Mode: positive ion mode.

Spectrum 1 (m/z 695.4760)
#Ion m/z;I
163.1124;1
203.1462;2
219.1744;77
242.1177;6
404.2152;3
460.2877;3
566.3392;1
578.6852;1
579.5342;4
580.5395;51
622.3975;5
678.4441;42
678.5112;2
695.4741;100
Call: Tentative composition C40H63N4O6+. (p = 0.67). Eluted at 4.0 min.
Peaks:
  219.1744: C15H23O+
  242.1177: C15H16NO2+
  678.4441: C40H60N3O6+
  695.4741: precursor

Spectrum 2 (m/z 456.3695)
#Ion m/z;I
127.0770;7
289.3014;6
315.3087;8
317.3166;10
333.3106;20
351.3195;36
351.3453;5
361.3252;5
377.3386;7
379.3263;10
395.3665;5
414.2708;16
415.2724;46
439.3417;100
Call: The ion is C26H50NO5+. A better scan would help confirm this. Eluted at 4.0 min.

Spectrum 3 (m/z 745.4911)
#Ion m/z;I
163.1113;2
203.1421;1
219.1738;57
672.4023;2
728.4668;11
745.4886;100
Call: Tentatively CC(C)(C)c1cc(Cn2c(=O)n(Cc3cc(C(C)(C)C)c(O)c(C(C)(C)C)c3)c(=O)n(Cc3cc(C(C)(C)C)c(O)c(C(C)(C)C)c3)c2=O)ccc1O (C44H61N3O6, [M+NH4]+). Class: Benzene and substituted derivatives. (p = 0.67). Eluted at 4.3 min.
Peaks:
  219.1738: C15H23O+
  672.4023: C40H54N3O6+
  728.4668: C44H62N3O6+
  745.4886: precursor
Possible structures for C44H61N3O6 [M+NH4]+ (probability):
  CC(C)(C)c1cc(Cn2c(=O)n(Cc3cc(C(C)(C)C)c(O)c(C(C)(C)C)c3)c(=O)n(Cc3cc(C(C)(C)C)c(O)c(C(C)(C)C)c3)c2=O)ccc1O (0.67)
  not listed (0.33)

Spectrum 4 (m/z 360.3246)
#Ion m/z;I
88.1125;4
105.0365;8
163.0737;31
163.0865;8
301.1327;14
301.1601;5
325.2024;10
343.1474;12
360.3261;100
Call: Tentative composition C22H43NNaO+. Another ion of the same compound would help confirm this. Eluted at 4.3 min.

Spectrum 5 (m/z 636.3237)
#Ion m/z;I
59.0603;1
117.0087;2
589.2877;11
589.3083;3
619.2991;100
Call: Neutral losses: NH3 to 619.2991. Tentative formulas, best first: C36H44F2N3O5+ 0.11. Eluted at 4.3 min.

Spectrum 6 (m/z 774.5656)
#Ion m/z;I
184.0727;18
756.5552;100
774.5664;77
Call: Likely the lipid PC 34:2;O (C42H80NO9P, [M+H]+). (p = 0.80). Eluted at 4.4 min.
Peaks:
  184.0727: C5H15NO4P+
  756.5552: C42H79NO8P+
  774.5664: precursor

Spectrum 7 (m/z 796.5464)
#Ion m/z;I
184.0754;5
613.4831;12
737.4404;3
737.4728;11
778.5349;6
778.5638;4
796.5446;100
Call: Likely the lipid PC 34:2;O (C42H80NO9P, [M+Na]+). Another ion of the same compound would help confirm this. (p = 0.74). Eluted at 4.4 min.
Peaks:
  184.0754: C12H10NO+
  737.4728: C39H71NaO9P+
  778.5349: C42H78NNaO8P+
  796.5446: precursor

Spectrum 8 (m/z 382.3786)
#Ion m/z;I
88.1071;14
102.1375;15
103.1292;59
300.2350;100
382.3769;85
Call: Tentative composition C23H48N3O+. A better scan would help confirm this. Eluted at 4.4 min.

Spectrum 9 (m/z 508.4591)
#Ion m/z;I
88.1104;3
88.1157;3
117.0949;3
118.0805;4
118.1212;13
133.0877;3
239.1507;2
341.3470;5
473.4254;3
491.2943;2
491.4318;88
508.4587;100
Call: Neutral losses: NH3 to 491.4318. Eluted at 4.5 min.

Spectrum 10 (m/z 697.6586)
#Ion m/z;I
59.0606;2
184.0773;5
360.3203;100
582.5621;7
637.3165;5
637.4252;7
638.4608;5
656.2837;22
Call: Tentative composition C44H86N2NaO2+. Another ion of the same compound would help confirm this. Eluted at 4.6 min.

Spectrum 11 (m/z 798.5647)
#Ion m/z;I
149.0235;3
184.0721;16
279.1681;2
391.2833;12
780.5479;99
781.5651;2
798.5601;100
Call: The ion is C44H81NO9P+. Eluted at 4.6 min.

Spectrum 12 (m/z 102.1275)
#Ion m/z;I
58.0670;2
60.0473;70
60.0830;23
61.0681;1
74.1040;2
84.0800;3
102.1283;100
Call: Tentative composition C6H16N+. Eluted at 4.6 min.

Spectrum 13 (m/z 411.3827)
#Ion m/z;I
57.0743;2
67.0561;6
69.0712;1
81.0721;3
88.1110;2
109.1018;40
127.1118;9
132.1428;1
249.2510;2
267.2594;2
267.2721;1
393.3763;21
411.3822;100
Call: The ion is C26H51O3+. Class: Fatty Acyls. A better scan would help confirm this. (p = 0.97). Eluted at 4.6 min.
Peaks:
  109.1018: C8H13+
  127.1118: C8H15O+
  411.3822: precursor

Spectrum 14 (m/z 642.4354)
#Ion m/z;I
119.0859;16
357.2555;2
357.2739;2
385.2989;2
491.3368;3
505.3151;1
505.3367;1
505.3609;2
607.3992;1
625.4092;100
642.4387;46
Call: Neutral losses: NH3 to 625.4092. Small ions: 119.0859 C9H11+. Eluted at 4.6 min.

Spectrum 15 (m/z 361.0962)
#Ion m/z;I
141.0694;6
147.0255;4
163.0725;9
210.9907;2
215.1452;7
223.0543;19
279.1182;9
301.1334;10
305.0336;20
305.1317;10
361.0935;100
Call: Neutral losses: C4H8 to 305.0336. Small ions: 141.0694 C11H9+. Eluted at 4.6 min.

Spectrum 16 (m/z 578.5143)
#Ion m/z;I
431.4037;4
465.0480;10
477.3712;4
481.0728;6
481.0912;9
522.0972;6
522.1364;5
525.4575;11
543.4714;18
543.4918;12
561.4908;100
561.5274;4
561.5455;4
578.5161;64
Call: C36H68NO4+; most likely C36H64O4 as [M+NH4]+. No structure assigned. Class: Fatty Acyls. A better scan would help confirm this. (p = 0.81). Eluted at 4.6 min.
Peaks:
  561.4908: C36H65O4+
  578.5161: precursor
Possible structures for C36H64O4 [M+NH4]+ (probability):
  CCCCCCC1C=CC(CCCCCCCC(=O)O)C(C=CCCCCCCCC(=O)O)C1CCCCCC (0.27)
  CCCCCC=CCC1C(CCCCCC)C=CC(CCCCCCCC(=O)O)C1CCCCCCCC(=O)O (0.11)
  CCCCCC1C=CC(CCCCCCCCC(=O)O)C(C=CCCCCCCCCC(=O)O)C1CCCCC (0.07)
  not listed (0.55)

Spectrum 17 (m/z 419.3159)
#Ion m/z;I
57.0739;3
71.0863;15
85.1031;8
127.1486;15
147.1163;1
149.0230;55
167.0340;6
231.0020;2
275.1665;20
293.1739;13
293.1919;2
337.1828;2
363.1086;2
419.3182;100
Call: Likely Diisononyl phthalate, CC(C)CCCCCCOC(=O)c1ccccc1C(=O)OCCCCCCC(C)C or a close isomer (C26H42O4, [M+H]+). Class: Benzene and substituted derivatives. (p = 0.76). Eluted at 4.7 min.
Peaks:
  71.0863: C5H11+
  127.1486: C9H19+
  149.0230: C8H5O3+
  167.0340: C8H7O4+
  293.1739: C17H25O4+
  419.3182: precursor
Possible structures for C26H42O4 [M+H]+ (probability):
  Diisononyl phthalate, CC(C)CCCCCCOC(=O)c1ccccc1C(=O)OCCCCCCC(C)C (0.76)
  Bis(3,5,5-trimethylhexyl) phthalate, CC(CCOC(=O)c1ccccc1C(=O)OCCC(C)CC(C)(C)C)CC(C)(C)C (0.08)
  not listed (0.16)

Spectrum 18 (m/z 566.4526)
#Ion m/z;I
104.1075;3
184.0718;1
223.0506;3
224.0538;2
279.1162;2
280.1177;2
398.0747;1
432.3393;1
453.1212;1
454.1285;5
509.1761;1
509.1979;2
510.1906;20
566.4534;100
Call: Tentative composition C30H65NO6P+. Eluted at 4.7 min.

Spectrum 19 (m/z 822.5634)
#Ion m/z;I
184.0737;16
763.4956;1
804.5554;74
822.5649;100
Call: Likely the lipid PC 38:6;O (C46H80NO9P, [M+H]+). (p = 0.83). Eluted at 4.7 min.
Peaks:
  184.0737: C5H15NO4P+
  804.5554: C46H79NO8P+
  822.5649: precursor

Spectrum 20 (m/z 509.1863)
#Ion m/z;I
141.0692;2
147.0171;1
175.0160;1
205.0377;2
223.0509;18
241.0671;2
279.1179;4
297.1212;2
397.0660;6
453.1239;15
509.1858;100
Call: Reads as metal adduct ion. (p = 0.66). Eluted at 4.7 min.

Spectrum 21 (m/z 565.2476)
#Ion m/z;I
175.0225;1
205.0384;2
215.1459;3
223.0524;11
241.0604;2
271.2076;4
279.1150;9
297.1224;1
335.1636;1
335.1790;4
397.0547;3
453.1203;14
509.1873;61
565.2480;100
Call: Tentative composition C29H43O7P2+. (p = 0.58). Eluted at 4.7 min.
Peaks:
  223.0524: C11H12O3P+
  271.2076: C19H27O+
  453.1203: C21H27O7P2+
  509.1873: C25H35O7P2+
  565.2480: precursor

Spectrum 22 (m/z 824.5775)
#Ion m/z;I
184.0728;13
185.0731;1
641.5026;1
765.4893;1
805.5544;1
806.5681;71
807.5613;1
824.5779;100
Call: Tentative composition C46H83NO9P+. (p = 0.59). Eluted at 4.9 min.
Peaks:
  184.0728: C5H15NO4P+
  806.5681: C46H81NO8P+
  824.5779: precursor

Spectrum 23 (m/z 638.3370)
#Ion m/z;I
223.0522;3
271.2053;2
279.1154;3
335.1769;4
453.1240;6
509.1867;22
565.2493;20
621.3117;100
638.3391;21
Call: Tentative composition C33H54NO7P2+. (p = 0.59). Eluted at 4.9 min.
Peaks:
  453.1240: C21H27O7P2+
  509.1867: C25H35O7P2+
  565.2493: C29H43O7P2+
  621.3117: C33H51O7P2+
  638.3391: precursor
Possible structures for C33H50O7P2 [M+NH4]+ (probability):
  CC(C)(C)c1ccc(OP2OCC3(CO2)COP(=O)(Oc2ccc(C(C)(C)C)cc2C(C)(C)C)OC3)c(C(C)(C)C)c1 (0.39)
  not listed (0.61)

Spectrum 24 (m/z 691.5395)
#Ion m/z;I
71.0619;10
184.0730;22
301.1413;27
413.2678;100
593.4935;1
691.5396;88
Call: Tentative formulas, best first: C37H76N2O7P+ 0.16. Eluted at 4.9 min.

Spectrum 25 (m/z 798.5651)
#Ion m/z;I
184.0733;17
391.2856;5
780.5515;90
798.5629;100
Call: C44H81NO9P+; most likely C44H80NO9P as [M+H]+. No structure assigned. Class: Glycerophospholipids. (p = 0.83). Eluted at 4.9 min.
Peaks:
  184.0733: C5H15NO4P+
  391.2856: C24H39O4+
  780.5515: C44H79NO8P+
  798.5629: precursor

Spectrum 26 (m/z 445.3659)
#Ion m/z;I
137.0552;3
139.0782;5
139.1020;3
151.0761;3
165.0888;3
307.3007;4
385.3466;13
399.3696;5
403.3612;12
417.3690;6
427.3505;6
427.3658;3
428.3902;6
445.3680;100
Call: The ion is C29H49O3+. A better scan would help confirm this. Eluted at 5.0 min.

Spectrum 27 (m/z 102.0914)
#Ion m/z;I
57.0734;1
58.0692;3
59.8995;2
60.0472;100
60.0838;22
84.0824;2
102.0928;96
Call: Tentative composition C5H12NO+. Eluted at 5.0 min.

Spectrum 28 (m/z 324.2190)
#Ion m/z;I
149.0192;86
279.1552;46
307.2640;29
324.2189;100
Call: Tentative composition C18H30NO4+. A better scan would help confirm this. Eluted at 5.0 min.

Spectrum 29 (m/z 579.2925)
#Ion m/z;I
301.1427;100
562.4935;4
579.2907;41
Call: The ion is C32H44NaO8+. A better scan would help confirm this. (p = 0.94). Eluted at 5.1 min.

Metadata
Run type: pooled QC
Dataset: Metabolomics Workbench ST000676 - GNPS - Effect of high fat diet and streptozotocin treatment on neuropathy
